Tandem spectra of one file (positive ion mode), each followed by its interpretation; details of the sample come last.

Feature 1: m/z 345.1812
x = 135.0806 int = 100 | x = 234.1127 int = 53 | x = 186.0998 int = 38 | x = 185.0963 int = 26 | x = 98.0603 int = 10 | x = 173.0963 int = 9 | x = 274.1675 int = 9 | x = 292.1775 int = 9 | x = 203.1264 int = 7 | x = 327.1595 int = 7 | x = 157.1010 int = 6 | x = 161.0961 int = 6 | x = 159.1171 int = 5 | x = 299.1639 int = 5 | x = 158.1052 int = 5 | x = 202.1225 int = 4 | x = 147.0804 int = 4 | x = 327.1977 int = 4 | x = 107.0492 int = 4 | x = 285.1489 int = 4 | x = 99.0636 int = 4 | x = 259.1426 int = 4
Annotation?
C19H25N2O4+; most likely C19H24N2O4 as [M+H]+. No structure assigned. Confidence 0.77. It comes off at 8.2 min.
Fragment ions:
234.1127: C13H16NO3+
202.1225: C13H16NO+
185.0963: C13H13O+
173.0963: C12H13O+
161.0961: C11H13O+
159.1171: C12H15+
157.1010: C12H13+
147.0804: C10H11O+
135.0806: C9H11O+
98.0603: C5H8NO+

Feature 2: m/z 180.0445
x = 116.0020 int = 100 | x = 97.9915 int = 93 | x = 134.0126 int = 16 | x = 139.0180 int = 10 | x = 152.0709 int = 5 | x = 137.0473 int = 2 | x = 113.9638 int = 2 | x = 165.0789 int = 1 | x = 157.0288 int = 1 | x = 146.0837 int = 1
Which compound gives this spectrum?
Probably not a sample metabolite as such: calcium adduct ion, CaC6H10N3O+. Confidence 0.79. It comes off at 8.1 min.

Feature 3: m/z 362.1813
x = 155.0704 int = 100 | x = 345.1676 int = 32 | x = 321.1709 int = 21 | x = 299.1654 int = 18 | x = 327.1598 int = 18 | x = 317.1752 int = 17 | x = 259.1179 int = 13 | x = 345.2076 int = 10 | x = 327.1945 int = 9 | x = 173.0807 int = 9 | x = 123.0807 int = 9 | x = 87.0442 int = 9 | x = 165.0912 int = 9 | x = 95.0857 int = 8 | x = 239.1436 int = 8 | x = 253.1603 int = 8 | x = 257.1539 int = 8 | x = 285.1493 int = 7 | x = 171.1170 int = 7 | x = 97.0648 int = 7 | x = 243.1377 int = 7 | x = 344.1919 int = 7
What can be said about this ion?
[M+NH4]+ of C16H24O8; a weak lead is CC1CC(=O)OC(C)CC(=O)OC(C)CC(=O)OC(C)CC(=O)O1 or something close to it. It comes off at 8.2 min.

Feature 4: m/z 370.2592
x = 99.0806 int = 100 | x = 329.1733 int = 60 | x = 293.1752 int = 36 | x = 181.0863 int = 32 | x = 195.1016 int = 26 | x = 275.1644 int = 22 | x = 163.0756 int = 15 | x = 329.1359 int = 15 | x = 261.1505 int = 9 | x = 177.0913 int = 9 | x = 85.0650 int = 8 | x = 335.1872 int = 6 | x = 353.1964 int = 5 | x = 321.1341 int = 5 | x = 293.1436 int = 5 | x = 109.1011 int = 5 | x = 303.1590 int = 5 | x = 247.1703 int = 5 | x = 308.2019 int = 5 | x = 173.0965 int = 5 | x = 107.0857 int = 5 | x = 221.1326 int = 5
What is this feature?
Best ion formula, uncertain: C20H36NO5+. Confidence 0.90. It comes off at 8.1 min.
Fragment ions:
293.1752: C17H25O4+ loss of C3H11NO
275.1644: C17H23O3+ loss of C3H13NO2
195.1016: C11H15O3+
181.0863: C10H13O3+
177.0913: C11H13O2+
173.0965: C12H13O+
163.0756: C10H11O2+
109.1011: C8H13+
107.0857: C8H11+
99.0806: C6H11O+
85.0650: C5H9O+

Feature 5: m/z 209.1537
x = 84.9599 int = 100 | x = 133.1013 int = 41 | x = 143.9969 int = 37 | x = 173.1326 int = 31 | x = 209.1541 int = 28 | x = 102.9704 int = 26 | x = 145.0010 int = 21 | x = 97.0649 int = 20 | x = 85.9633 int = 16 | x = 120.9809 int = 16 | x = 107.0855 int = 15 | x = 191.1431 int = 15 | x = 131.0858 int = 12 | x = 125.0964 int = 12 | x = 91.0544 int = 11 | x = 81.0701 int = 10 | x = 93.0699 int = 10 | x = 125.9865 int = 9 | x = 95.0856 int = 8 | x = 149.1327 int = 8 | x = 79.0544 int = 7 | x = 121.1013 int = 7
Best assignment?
C13H21O2+; most likely C13H20O2 as [M+H]+. No structure assigned. Much of the strong signal is not assigned to this ion. It comes off at 8.2 min.

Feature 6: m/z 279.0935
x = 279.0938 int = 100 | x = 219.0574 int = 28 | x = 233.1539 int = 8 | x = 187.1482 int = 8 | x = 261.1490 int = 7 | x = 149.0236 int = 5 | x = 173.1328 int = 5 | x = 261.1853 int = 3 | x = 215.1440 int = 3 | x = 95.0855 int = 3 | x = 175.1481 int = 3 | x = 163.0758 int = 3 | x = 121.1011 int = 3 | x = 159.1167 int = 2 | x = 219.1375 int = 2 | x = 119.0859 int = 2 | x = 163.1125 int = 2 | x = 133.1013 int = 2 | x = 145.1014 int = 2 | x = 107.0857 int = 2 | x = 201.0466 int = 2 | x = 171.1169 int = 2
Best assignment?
The ion is C18H16OP+. It comes off at 7.9 min.

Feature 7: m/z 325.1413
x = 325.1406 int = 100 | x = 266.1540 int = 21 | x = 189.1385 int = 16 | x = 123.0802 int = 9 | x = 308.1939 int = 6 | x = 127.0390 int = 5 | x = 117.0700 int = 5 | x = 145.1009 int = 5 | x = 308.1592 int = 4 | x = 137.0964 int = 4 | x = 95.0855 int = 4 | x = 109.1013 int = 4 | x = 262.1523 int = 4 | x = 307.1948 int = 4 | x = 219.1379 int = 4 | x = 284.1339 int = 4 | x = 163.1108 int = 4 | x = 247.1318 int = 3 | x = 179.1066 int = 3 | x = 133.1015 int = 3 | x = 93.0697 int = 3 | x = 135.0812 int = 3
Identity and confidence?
The ion is C18H22NaO4+. Another ion of the same compound would help confirm this. Confidence 0.96. It comes off at 7.9 min.
Fragment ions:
325.1406: C18H22NaO4+ (precursor)
219.1379: C14H19O2+
179.1066: C11H15O2+
145.1009: C11H13+
137.0964: C9H13O+
135.0812: C9H11O+
133.1015: C10H13+
127.0390: C6H7O3+
123.0802: C8H11O+
117.0700: C9H9+
109.1013: C8H13+
95.0855: C7H11+
93.0697: C7H9+

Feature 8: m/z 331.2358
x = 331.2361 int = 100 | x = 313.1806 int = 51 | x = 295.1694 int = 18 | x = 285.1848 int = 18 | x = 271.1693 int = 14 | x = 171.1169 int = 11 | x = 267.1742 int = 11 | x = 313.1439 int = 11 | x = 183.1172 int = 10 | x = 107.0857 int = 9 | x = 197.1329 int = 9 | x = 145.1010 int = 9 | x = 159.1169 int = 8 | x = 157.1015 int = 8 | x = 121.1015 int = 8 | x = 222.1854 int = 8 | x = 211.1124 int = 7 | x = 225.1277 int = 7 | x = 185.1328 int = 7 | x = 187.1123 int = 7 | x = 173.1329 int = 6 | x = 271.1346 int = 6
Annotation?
The ion is C18H32N2NaO2+. Another ion of the same compound would help confirm this. It comes off at 7.9 min.

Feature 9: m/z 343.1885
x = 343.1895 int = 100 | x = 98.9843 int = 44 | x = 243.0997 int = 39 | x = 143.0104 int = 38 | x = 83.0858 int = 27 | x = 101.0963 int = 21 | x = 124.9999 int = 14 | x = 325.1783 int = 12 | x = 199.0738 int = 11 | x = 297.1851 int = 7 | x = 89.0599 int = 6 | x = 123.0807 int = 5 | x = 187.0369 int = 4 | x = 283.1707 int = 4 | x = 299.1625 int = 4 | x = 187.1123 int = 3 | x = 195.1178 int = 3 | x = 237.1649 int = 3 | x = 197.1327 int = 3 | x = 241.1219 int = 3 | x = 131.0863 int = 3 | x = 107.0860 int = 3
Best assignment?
[M+H]+ of C14H31O7P; best candidate, uncertain: bis(2-butoxyethyl) 2-hydroxyethyl phosphate, CCCCOCCOP(=O)(OCCO)OCCOCCCC. Class: Organic phosphoric acids and derivatives. Confidence 0.60. It comes off at 8.2 min.
Possible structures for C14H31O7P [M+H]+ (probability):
bis(2-butoxyethyl) 2-hydroxyethyl phosphate, CCCCOCCOP(=O)(OCCO)OCCOCCCC, p=60%
CCCCOCCOCCOP(=O)(O)OCCOCCCC (in silico), p=5%
none of these, p=35%
Fragment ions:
343.1895: C14H32O7P+ (precursor)
325.1783: C14H30O6P+ loss of H2O
299.1625: C12H28O6P+ loss of C2H4O
243.0997: C8H20O6P+
199.0738: C6H16O5P+
187.1123: C13H15O+
187.0369: C4H12O6P+
143.0104: C2H8O5P+
131.0863: C10H11+
124.9999: C2H6O4P+
123.0807: C8H11O+
107.0860: C8H11+
101.0963: C6H13O+
98.9843: H4O4P+
89.0599: C4H9O2+
83.0858: C6H11+

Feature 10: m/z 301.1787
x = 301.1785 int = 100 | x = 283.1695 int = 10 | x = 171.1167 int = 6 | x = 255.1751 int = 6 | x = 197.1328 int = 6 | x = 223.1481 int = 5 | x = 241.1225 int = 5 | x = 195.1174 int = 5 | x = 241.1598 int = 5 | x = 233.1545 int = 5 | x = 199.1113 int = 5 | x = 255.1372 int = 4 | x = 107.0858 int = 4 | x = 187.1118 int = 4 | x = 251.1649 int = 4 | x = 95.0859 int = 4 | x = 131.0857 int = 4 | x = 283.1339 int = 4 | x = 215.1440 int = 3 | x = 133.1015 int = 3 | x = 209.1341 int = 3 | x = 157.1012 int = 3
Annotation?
Best ion formula, uncertain: C19H25O3+. A better scan would help confirm this. Confidence 0.86. It comes off at 8.0 min.
Fragment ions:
301.1785: C19H25O3+ (precursor)
283.1695: C19H23O2+ loss of H2O
255.1751: C18H23O+ loss of CH2O2
251.1649: C15H23O3+ loss of C4H2
241.1598: C17H21O+ loss of C2H4O2
241.1225: C16H17O2+ loss of C3H8O
233.1545: C15H21O2+ loss of C4H4O
223.1481: C17H19+ loss of C2H6O3
215.1440: C15H19O+ loss of C4H6O2
199.1113: C14H15O+
197.1328: C15H17+
195.1174: C15H15+
187.1118: C13H15O+
171.1167: C13H15+
157.1012: C12H13+
133.1015: C10H13+
131.0857: C10H11+
107.0858: C8H11+
95.0859: C7H11+

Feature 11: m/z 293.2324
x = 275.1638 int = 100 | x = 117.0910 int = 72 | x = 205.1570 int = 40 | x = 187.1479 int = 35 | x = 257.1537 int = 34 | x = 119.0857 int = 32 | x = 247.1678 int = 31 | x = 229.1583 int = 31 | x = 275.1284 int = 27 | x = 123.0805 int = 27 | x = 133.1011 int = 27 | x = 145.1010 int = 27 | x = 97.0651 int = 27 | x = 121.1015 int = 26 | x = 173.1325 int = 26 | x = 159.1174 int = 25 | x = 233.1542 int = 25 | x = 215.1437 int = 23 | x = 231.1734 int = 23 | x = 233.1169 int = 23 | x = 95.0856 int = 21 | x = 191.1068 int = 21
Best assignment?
The ion is C15H33O5+. A better scan would help confirm this. It comes off at 7.7 min.

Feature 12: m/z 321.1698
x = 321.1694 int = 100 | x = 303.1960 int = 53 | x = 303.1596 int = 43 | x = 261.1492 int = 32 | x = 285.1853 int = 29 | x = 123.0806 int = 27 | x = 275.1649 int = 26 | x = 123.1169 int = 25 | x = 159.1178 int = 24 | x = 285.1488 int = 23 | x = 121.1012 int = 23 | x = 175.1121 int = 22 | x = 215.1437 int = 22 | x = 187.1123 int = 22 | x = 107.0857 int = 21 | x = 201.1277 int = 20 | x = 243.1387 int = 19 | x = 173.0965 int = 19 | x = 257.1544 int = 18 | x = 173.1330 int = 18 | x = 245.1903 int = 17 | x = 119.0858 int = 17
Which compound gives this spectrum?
C18H25O5+; most likely C18H24O5 as [M+H]+. No structure assigned. Confidence 0.84. It comes off at 8.1 min.
Fragment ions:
321.1694: C18H25O5+ (precursor)
303.1596: C18H23O4+ loss of H2O
285.1488: C18H21O3+ loss of 2 H2O
275.1649: C17H23O3+ loss of CH2O2
261.1492: C16H21O3+ loss of C2H4O2
257.1544: C17H21O2+ loss of CH2O2 + H2O
243.1387: C16H19O2+ loss of C2H6O3
215.1437: C15H19O+
201.1277: C14H17O+
187.1123: C13H15O+
175.1121: C12H15O+
173.1330: C13H17+
173.0965: C12H13O+
159.1178: C12H15+
123.1169: C9H15+
123.0806: C8H11O+
121.1012: C9H13+
119.0858: C9H11+
107.0857: C8H11+

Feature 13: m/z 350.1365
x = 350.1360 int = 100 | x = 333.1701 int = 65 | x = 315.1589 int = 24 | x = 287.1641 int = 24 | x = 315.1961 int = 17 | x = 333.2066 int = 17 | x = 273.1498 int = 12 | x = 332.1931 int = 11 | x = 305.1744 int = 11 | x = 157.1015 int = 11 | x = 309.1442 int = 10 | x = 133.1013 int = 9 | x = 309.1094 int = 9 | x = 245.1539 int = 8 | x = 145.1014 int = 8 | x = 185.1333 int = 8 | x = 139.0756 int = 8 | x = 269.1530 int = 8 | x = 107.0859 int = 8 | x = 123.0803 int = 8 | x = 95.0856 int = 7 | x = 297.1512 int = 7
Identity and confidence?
Best ion formula, uncertain: C19H21NNaO4+. Another ion of the same compound would help confirm this. It comes off at 8.2 min.

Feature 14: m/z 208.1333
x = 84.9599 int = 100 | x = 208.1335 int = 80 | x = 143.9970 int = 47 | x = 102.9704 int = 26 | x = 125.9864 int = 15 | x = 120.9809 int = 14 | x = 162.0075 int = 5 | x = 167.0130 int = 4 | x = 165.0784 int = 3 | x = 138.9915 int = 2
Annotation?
Best ion formula, uncertain: C12H18NO2+. Much of the strong signal is not assigned to this ion. It comes off at 8.2 min.

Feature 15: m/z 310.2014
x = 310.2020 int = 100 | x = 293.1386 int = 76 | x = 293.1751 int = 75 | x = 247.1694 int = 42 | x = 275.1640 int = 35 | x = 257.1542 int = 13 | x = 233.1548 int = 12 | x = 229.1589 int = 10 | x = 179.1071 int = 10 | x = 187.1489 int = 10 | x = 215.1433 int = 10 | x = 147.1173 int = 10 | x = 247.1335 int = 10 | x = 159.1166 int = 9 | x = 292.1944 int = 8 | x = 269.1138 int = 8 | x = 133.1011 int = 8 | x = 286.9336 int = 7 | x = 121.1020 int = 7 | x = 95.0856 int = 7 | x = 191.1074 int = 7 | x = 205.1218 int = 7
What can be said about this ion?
C17H28NO4+; most likely C17H24O4 as [M+NH4]+. No structure assigned. Confidence 0.93. It comes off at 7.8 min.
Fragment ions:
310.2020: C17H28NO4+ (precursor)
293.1751: C17H25O4+ loss of NH3
275.1640: C17H23O3+ loss of H2O + NH3
257.1542: C17H21O2+ loss of 2 H2O + NH3
247.1694: C16H23O2+ loss of CH5NO2
247.1335: C15H19O3+ loss of C2H9NO
233.1548: C15H21O2+ loss of C2H7NO2
229.1589: C16H21O+ loss of CH7NO3
215.1433: C15H19O+ loss of C2H9NO3
205.1218: C13H17O2+
191.1074: C12H15O2+
187.1489: C14H19+
179.1071: C11H15O2+
159.1166: C12H15+
147.1173: C11H15+
133.1011: C10H13+
121.1020: C9H13+
95.0856: C7H11+

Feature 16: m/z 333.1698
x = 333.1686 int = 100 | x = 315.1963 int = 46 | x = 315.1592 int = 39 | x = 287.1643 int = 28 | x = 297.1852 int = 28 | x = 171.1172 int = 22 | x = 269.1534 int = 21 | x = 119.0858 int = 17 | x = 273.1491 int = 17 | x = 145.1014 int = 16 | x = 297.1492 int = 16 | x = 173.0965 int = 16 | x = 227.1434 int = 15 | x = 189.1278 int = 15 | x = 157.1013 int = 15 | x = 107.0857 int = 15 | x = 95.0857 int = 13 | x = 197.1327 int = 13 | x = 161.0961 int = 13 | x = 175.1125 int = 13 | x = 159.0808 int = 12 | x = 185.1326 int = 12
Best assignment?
The ion is C19H25O5+. A better scan would help confirm this. Confidence 0.98. It comes off at 7.9 min.
Fragment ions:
333.1686: C19H25O5+ (precursor)
315.1592: C19H23O4+ loss of H2O
297.1492: C19H21O3+ loss of 2 H2O
287.1643: C18H23O3+ loss of CH2O2
273.1491: C17H21O3+ loss of C2H4O2
269.1534: C18H21O2+ loss of CH2O2 + H2O
227.1434: C16H19O+
197.1327: C15H17+
189.1278: C13H17O+
185.1326: C14H17+
175.1125: C12H15O+
173.0965: C12H13O+
171.1172: C13H15+
161.0961: C11H13O+
159.0808: C11H11O+
157.1013: C12H13+
145.1014: C11H13+
119.0858: C9H11+
107.0857: C8H11+
95.0857: C7H11+

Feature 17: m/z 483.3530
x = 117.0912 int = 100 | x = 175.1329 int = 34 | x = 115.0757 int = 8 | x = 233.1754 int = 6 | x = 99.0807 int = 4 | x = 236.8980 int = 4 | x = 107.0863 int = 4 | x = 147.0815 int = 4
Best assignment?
[M+H]+ of C24H50O9; best candidate, uncertain: PPG (8), CC(O)COC(C)COC(C)COC(C)COC(C)COC(C)COC(C)COC(C)CO. Class: Organooxygen compounds. Confidence 0.62. It comes off at 7.7 min.
Possible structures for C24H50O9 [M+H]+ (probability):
PPG (8), CC(O)COC(C)COC(C)COC(C)COC(C)COC(C)COC(C)COC(C)CO, p=62%
CC(O)COC(C)COC(C)COC(C)COCC(C)OCC(C)OCC(C)OCC(C)O, p=6%
OCCCOCCCOCCCOCCCOCCCOCCCOCCCOCCCO, p=6%
none of these, p=26%
Fragment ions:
233.1754: C12H25O4+
175.1329: C9H19O3+
117.0912: C6H13O2+
115.0757: C6H11O2+
99.0807: C6H11O+

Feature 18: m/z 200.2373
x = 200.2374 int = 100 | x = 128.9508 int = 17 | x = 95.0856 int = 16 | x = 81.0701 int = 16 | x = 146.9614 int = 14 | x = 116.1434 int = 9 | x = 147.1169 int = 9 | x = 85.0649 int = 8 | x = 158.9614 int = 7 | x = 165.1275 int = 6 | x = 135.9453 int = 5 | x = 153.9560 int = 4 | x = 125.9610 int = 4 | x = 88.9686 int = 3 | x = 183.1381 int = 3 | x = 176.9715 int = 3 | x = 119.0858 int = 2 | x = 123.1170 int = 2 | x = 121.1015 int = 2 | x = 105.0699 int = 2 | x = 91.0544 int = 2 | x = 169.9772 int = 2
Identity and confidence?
Best ion formula, uncertain: C13H30N+. It comes off at 7.7 min.

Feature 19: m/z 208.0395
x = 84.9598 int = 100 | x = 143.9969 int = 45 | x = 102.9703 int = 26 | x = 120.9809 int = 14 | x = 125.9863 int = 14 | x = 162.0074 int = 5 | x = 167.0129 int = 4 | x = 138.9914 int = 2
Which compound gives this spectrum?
Probably not a sample metabolite as such: calcium adduct ion, CaC7H10N3O2+. Confidence 0.80. It comes off at 8.0 min.

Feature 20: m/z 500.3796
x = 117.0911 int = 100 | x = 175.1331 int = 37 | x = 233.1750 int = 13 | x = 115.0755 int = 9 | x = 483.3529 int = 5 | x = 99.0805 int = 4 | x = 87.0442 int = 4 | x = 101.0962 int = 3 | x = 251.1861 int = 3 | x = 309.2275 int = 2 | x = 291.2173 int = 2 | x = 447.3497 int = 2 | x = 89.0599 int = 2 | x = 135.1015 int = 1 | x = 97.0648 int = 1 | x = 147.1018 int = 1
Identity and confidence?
[M+NH4]+ of C24H50O9, probably PPG (8), CC(O)COC(C)COC(C)COC(C)COC(C)COC(C)COC(C)COC(C)CO. Class: Organooxygen compounds. Confidence 0.77. It comes off at 7.8 min.
Possible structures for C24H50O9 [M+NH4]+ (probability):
PPG (8), CC(O)COC(C)COC(C)COC(C)COC(C)COC(C)COC(C)COC(C)CO, p=77%
OCCCOCCCOCCCOCCCOCCCOCCCOCCCOCCCO, p=5%
CC(O)COC(C)COC(C)COC(C)COCC(C)OCC(C)OCC(C)OCC(C)O, p=4%
none of these, p=14%
Fragment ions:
483.3529: C24H51O9+ loss of NH3
233.1750: C12H25O4+
175.1331: C9H19O3+
117.0911: C6H13O2+
115.0755: C6H11O2+

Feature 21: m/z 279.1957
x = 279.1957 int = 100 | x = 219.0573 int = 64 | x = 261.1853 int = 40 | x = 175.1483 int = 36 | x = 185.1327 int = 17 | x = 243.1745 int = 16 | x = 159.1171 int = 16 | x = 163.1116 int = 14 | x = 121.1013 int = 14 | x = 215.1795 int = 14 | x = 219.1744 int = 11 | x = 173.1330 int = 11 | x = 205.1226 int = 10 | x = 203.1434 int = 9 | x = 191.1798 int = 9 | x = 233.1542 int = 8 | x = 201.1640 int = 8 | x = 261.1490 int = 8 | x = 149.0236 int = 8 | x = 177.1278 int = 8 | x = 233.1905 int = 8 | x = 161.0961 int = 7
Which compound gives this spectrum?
The ion is C17H27O3+. Confidence 1.00. It comes off at 7.9 min.
Fragment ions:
279.1957: C17H27O3+ (precursor)
261.1853: C17H25O2+ loss of H2O
243.1745: C17H23O+ loss of 2 H2O
233.1905: C16H25O+ loss of CH2O2
233.1542: C15H21O2+ loss of C2H6O
219.1744: C15H23O+ loss of C2H4O2
215.1795: C16H23+ loss of CH2O2 + H2O
205.1226: C13H17O2+ loss of C4H10O
203.1434: C14H19O+ loss of C3H8O2
201.1640: C15H21+ loss of C2H6O3
191.1798: C14H23+ loss of C3H4O3
185.1327: C14H17+ loss of C3H10O3
177.1278: C12H17O+
175.1483: C13H19+
173.1330: C13H17+
163.1116: C11H15O+
161.0961: C11H13O+
159.1171: C12H15+
121.1013: C9H13+

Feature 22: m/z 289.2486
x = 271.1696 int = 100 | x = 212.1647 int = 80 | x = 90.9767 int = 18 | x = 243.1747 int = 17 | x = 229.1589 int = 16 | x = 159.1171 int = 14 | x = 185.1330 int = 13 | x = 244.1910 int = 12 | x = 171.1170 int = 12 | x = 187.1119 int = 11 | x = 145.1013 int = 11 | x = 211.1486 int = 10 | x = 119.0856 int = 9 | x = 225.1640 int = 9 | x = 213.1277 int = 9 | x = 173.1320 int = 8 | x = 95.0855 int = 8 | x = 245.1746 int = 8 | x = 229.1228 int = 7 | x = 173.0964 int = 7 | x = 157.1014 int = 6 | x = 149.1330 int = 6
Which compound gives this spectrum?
Best ion formula, uncertain: C15H33N2O3+. A better scan would help confirm this. Much of the strong signal is not assigned to this ion. It comes off at 8.4 min.

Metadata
Source given for the study: environmental samples
Acquired on: Q Exactive
Extract: solid phase extraction (PPL), methanol
Method: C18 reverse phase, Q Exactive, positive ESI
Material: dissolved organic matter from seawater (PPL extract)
Project: Lab ETNP 2017 and 2018
Tags: DOM, marine metabolomes
